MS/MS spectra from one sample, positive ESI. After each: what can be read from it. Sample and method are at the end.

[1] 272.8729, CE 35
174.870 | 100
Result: Reads as inorganic or metal-containing ion. Elutes at 5.7 min.

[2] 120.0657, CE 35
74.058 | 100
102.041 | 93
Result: Tentative composition C4H10NO3+. Elutes at 6.0 min.

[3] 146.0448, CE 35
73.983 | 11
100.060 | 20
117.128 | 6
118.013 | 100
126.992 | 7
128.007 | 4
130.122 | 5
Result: Tentative composition C5H8NO4+. Elutes at 7.2 min.
Assigned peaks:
  118.013 C3H4NO4+ loss of C2H4

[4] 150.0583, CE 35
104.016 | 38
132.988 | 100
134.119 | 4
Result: Composition C5H12NO2S+; not identified further. This scan alone may not settle the call. Some main peaks are unassigned, so the spectrum may be mixed. Elutes at 8.8 min.

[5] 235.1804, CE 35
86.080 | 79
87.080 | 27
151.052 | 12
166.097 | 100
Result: Tentative composition C14H23N2O+. This scan alone may not settle the call. Some main peaks are unassigned, so the spectrum may be mixed. Elutes at 12.1 min.

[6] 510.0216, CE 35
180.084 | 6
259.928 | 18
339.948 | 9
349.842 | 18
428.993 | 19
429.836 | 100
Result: Reads as inorganic or metal-containing ion. Elutes at 13.6 min.

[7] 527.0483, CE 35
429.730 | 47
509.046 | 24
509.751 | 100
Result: Reads as inorganic or metal-containing ion. Elutes at 13.6 min.

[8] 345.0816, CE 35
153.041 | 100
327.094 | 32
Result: Tentative composition C14H17O10+. This scan alone may not settle the call. Some main peaks are unassigned, so the spectrum may be mixed. Elutes at 14.3 min.

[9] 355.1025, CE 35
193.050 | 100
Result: Tentative composition C16H19O9+. Elutes at 18.9 min.
Possible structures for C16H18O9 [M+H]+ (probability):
  Scopolin, COc1cc2ccc(=O)oc2cc1OC1OC(CO)C(O)C(O)C1O 26%
  Magnolioside, COc1cc2oc(=O)ccc2cc1OC1OC(CO)C(O)C(O)C1O 3%
  not listed 71%
Assigned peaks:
  193.050 C10H9O4+

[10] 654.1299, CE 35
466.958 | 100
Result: Reads as inorganic or metal-containing ion. Elutes at 19.4 min.

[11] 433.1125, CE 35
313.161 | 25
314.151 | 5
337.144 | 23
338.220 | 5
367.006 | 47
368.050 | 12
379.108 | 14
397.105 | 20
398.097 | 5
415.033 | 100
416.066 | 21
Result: Tentative composition C21H21O10+. This scan alone may not settle the call. Some main peaks are unassigned, so the spectrum may be mixed. Elutes at 22.2 min.

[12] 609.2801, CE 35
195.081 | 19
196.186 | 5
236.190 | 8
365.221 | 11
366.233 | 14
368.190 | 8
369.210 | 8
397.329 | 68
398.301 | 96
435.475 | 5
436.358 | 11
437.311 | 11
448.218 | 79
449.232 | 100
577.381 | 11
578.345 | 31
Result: Tentatively Reserpine, COC(=O)C1C2CC3c4[nH]c5cc(OC)ccc5c4CCN3CC2CC(OC(=O)c2cc(OC)c(OC)c(OC)c2)C1OC (C33H40N2O9, [M+H]+). This scan alone may not settle the call. Elutes at 35.4 min.
Possible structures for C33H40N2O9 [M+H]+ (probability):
  Reserpine, COC(=O)C1C2CC3c4[nH]c5cc(OC)ccc5c4CCN3CC2CC(OC(=O)c2cc(OC)c(OC)c(OC)c2)C1OC 58%
  Methoserpidine, COC(=O)C1C2CC3c4[nH]c5ccc(OC)cc5c4CCN3CC2CC(OC(=O)c2cc(OC)c(OC)c(OC)c2)C1OC 8%
  not listed 34%
Assigned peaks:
  368.190 C15H30NO9+
  195.081 C14H11O+

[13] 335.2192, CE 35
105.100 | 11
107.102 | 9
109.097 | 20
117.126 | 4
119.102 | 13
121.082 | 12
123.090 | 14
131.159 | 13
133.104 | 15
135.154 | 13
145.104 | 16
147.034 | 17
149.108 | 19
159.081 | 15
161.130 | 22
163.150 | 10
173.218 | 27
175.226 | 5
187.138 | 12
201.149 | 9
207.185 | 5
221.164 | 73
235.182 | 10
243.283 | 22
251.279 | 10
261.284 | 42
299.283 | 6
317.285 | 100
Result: Tentative composition C18H32NaO4+. Another ion of the same compound would help confirm this. Some main peaks are unassigned, so the spectrum may be mixed. Elutes at 39.3 min.

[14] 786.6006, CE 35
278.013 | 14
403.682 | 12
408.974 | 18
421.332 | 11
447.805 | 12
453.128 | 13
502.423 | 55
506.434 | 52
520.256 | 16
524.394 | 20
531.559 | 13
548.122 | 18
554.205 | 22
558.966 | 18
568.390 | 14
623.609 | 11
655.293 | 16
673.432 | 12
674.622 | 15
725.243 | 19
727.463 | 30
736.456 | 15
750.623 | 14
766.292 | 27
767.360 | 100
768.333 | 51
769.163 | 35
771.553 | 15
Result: Tentative composition C44H85NO8P+. Some main peaks are unassigned, so the spectrum may be mixed. Elutes at 42.3 min.

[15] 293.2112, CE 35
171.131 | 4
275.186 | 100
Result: Tentative composition C18H29O3+. This scan alone may not settle the call. Some main peaks are unassigned, so the spectrum may be mixed. Elutes at 43.5 min.

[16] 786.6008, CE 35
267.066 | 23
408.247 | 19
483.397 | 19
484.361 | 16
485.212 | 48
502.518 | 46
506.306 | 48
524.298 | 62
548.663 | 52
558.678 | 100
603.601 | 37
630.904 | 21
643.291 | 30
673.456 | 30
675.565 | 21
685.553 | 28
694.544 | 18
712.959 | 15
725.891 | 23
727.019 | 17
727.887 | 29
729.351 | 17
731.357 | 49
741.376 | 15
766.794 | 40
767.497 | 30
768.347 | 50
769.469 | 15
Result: Tentative composition C44H85NO8P+. Some main peaks are unassigned, so the spectrum may be mixed. Elutes at 47.1 min.

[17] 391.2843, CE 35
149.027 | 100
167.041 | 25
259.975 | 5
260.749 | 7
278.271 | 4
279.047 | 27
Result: Tentative composition C24H39O4+. Some main peaks are unassigned, so the spectrum may be mixed. Elutes at 48.9 min.

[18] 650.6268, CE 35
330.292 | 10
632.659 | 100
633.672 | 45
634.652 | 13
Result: Reads as inorganic or metal-containing ion. Elutes at 50.8 min.

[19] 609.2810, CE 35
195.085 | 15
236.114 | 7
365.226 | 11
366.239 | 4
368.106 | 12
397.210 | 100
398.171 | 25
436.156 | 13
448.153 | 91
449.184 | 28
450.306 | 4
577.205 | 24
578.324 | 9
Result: Tentatively Reserpine, COC(=O)C1C2CC3c4[nH]c5cc(OC)ccc5c4CCN3CC2CC(OC(=O)c2cc(OC)c(OC)c(OC)c2)C1OC (C33H40N2O9, [M+H]+). Elutes at 51.5 min.
Possible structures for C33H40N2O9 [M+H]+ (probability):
  Reserpine, COC(=O)C1C2CC3c4[nH]c5cc(OC)ccc5c4CCN3CC2CC(OC(=O)c2cc(OC)c(OC)c(OC)c2)C1OC 56%
  not listed 44%
Assigned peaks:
  236.114 C9H18NO6+
  195.085 C7H15O6+

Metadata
Listed for the study as a whole: Jatropha curcas, blank sample
Instrument: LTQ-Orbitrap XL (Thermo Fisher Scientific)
Run details: organism: Jatropha curcas; isolate: KDRI2022_SE15_JC0001; dev stage: stage 1 (female flower-buds)
Study: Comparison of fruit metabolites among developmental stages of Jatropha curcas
